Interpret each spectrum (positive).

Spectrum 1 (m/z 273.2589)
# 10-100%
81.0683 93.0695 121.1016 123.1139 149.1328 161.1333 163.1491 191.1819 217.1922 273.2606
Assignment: Composition C20H33+; not identified further. RT 4.9 min.

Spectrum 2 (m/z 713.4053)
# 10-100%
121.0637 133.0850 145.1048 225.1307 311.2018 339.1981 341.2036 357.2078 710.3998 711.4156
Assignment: Composition C44H57O8+; not identified further. This scan alone may not settle the call. RT 3.0 min.

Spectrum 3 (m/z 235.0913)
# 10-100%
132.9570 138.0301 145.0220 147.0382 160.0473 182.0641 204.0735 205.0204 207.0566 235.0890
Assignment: Unknown. RT 1.1 min.

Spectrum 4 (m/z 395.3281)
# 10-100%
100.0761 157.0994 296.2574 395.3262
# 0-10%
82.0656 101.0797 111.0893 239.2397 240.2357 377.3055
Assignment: Small ions: 82.0656 C5H8N+. Ranked ion formulas (unconfirmed): C23H43N2O3+ 0.17. RT 5.5 min.

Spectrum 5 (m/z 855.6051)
# 10-100%
171.1391 [C10H19O2+] 227.2019 [C14H27O2+] 228.2051
# 0-10%
89.0600 172.1428 199.1711 [C12H23O2+] 215.1657 271.2289 303.2192 359.2800
Assignment: Likely CCCCCCCCCCCC(=O)OCCOCCOCCOCCOCCOCCOCCOCCOCCOCCOCCOCCOC(=O)CCCCCCC or a close isomer (C44H86O15, [M+H]+). Estimated probability 0.72. RT 6.1 min.
Possible structures for C44H86O15 [M+H]+ (probability): CCCCCCCCCCCC(=O)OCCOCCOCCOCCOCCOCCOCCOCCOCCOCCOCCOCCOC(=O)CCCCCCC 72% | CCCCCCCCCCCC(=O)OCCOCCOCCOCCOCCOCCOCCOCCOCCOCCOCCOCCOC(=O)C(CC)CCCC 5% | none of these 23%

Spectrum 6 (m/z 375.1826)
# 10-100%
131.0501 [C9H7O+] 137.0600 [C8H9O2+] 138.0653 157.0625 163.0760 [C10H11O2+] 373.2116
# 0-10%
122.0373 177.0923 [C11H13O2+ loss of C10H14O4] 179.0708 [C10H11O3+ loss of C11H16O3] 373.1792
Assignment: [M+H]+ of C21H26O6; best candidate, uncertain: Hexahydrocurcumin, COc1cc(CCC(=O)CC(O)CCc2ccc(O)c(OC)c2)ccc1O. Estimated probability 0.51. RT 2.9 min.
Possible structures for C21H26O6 [M+H]+ (probability): Hexahydrocurcumin, COc1cc(CCC(=O)CC(O)CCc2ccc(O)c(OC)c2)ccc1O 51% | COc1cc(CCC(=O)CC(O)CCc2ccc(O)c(CO)c2)ccc1O 3% | none of these 46%

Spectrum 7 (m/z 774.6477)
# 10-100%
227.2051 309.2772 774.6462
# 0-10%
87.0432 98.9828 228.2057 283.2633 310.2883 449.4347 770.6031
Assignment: Small ions: 87.0432 C4H7O2+. RT 8.8 min.

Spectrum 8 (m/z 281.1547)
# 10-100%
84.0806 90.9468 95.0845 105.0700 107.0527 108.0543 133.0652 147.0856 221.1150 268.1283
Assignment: Small ions: 105.0700 C8H9+, 84.0806 C5H10N+. Possible markers: 84.0806 (lysine or pipecolate immonium). RT 2.9 min.

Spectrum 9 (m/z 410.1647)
# 10-100%
118.0325 [C4H8NOS+] 122.0271 [C3H8NO2S+] 131.0503 [C9H7O+] 146.0275 [C5H8NO2S+] 149.0608 [C9H9O2+] 164.0378 [C5H10NO3S+] 191.0700 [C11H11O3+] 247.1342 [C15H19O3+ loss of C5H9NO3S] 346.1503 [C19H24NO3S+ loss of CH2O2 + H2O] 408.1506
Assignment: Ion C20H28NO6S+, likely [M+H]+ of C20H27NO6S; structure open. Estimated probability 0.90. RT 2.9 min.

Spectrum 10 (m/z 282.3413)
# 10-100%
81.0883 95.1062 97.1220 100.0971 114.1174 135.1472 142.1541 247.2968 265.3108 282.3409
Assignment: Unknown. RT 6.0 min.

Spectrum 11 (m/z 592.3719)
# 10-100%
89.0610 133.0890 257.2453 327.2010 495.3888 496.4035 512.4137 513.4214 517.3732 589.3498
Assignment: Ion formula probably C26H58NO11S+. Another ion of the same compound would help confirm this. RT 3.8 min.

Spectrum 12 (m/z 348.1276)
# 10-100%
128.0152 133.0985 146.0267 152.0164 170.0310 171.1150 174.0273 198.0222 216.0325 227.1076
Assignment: Not annotated. RT 2.8 min.

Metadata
Sample origin: Homo sapiens
Mass spectrometer: maXis
Preparation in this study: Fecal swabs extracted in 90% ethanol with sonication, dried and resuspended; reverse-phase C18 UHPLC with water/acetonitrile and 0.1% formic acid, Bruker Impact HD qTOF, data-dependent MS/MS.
Material: feces (swab extract)
Extract: 90% ethanol
Study: AMG 500 09202016
Accession: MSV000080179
